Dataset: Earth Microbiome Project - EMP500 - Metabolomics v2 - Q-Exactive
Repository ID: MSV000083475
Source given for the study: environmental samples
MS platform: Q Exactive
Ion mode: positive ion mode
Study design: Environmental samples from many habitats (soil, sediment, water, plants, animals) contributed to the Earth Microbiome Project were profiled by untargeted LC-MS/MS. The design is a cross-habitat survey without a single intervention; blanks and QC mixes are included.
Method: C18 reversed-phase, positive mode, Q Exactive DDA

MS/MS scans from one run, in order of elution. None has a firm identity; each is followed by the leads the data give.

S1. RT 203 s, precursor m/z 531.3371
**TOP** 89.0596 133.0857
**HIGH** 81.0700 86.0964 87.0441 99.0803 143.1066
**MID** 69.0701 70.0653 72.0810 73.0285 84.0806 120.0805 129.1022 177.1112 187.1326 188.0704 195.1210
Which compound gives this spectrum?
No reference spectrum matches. No confident formula. Fragments with one fitting formula: 143.1066 C8H15O2+, 133.0857 C6H13O3+, 120.0805 C8H10N+, 99.0803 C6H11O+, 89.0596 C4H9O2+, 87.0441 C4H7O2+, 86.0964 C5H12N+, 84.0806 C5H10N+, 81.0700 C6H9+, 73.0285 C3H5O2+, 72.0810 C4H10N+, 70.0653 C4H8N+. Often a marker: 133.0857 (polyethylene glycol unit), 89.0596 (polyethylene glycol unit), 86.0964 (leucine or isoleucine immonium); isomers are possible.

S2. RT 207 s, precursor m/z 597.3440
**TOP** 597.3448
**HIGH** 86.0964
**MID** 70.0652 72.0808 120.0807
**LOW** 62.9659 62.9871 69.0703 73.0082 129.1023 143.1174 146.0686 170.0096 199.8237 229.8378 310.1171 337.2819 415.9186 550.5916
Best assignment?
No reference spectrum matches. No confident formula. Fragments with one fitting formula: 143.1174 C7H15N2O+, 129.1023 C6H13N2O+, 120.0807 C8H10N+, 86.0964 C5H12N+, 72.0808 C4H10N+, 70.0652 C4H8N+, 69.0703 C5H9+. Often a marker: 120.0807 (phenylalanine immonium), 86.0964 (leucine or isoleucine immonium), 70.0652 (proline immonium); isomers are possible.

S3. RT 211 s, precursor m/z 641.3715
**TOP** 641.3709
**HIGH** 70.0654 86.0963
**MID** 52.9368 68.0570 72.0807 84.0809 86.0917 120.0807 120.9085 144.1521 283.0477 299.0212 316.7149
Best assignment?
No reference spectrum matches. No confident formula. Fragments with one fitting formula: 120.0807 C8H10N+, 86.0963 C5H12N+, 84.0809 C5H10N+, 72.0807 C4H10N+, 70.0654 C4H8N+. Often a marker: 120.0807 (phenylalanine immonium), 86.0963 (leucine or isoleucine immonium), 84.0809 (lysine or pipecolate immonium); isomers are possible.

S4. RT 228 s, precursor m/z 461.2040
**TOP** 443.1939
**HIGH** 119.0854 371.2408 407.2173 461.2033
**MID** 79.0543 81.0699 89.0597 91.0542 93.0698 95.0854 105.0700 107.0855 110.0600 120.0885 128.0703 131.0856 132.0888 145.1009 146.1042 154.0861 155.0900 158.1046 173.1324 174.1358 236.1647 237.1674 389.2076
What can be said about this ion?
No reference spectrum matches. No confident formula. Precursor loses H2O to 443.1939. Fragments with one fitting formula: 154.0861 C8H12NO2+, 128.0703 C6H10NO2+, 119.0854 C9H11+, 110.0600 C6H8NO+, 107.0855 C8H11+, 95.0854 C7H11+, 93.0698 C7H9+, 91.0542 C7H7+, 89.0597 C4H9O2+, 79.0543 C6H7+.

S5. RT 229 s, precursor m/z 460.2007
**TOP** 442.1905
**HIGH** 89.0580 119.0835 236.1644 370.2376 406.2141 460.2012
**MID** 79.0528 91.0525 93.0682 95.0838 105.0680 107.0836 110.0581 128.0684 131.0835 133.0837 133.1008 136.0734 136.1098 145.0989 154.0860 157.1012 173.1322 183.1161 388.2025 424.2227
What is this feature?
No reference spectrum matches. No confident formula. Precursor loses H2O to 442.1905. Fragments with one fitting formula: 173.1322 C13H17+, 157.1012 C12H13+, 154.0860 C8H12NO2+.

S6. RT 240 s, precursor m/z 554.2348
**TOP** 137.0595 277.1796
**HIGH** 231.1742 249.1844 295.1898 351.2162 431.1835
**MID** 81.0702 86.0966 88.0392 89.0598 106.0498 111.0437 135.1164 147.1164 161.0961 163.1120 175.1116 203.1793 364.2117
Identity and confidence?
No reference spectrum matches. Tentative formulas, best first: C23H41NO12P+ 0.23. Fragments with one fitting formula: 147.1164 C11H15+, 135.1164 C10H15+, 111.0437 C6H7O2+, 106.0498 C3H8NO3+, 89.0598 C4H9O2+, 88.0392 C3H6NO2+, 86.0966 C5H12N+.

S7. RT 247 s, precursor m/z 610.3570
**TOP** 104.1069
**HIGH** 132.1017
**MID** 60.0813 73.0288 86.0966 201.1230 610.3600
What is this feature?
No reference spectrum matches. Tentative formulas, best first: C32H52NO10+ 0.32. Fragments with one fitting formula: 132.1017 C6H14NO2+, 104.1069 C5H14NO+, 86.0966 C5H12N+, 73.0288 C3H5O2+. Often a marker: 104.1069 (choline); isomers are possible.

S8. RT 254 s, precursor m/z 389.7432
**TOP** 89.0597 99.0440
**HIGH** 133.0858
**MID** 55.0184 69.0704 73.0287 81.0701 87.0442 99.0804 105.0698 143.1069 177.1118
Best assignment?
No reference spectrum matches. No confident formula. Fragments with one fitting formula: 143.1069 C8H15O2+, 133.0858 C6H13O3+, 99.0804 C6H11O+, 99.0440 C5H7O2+, 89.0597 C4H9O2+, 87.0442 C4H7O2+, 81.0701 C6H9+, 73.0287 C3H5O2+. Often a marker: 133.0858 (polyethylene glycol unit), 89.0597 (polyethylene glycol unit); isomers are possible.
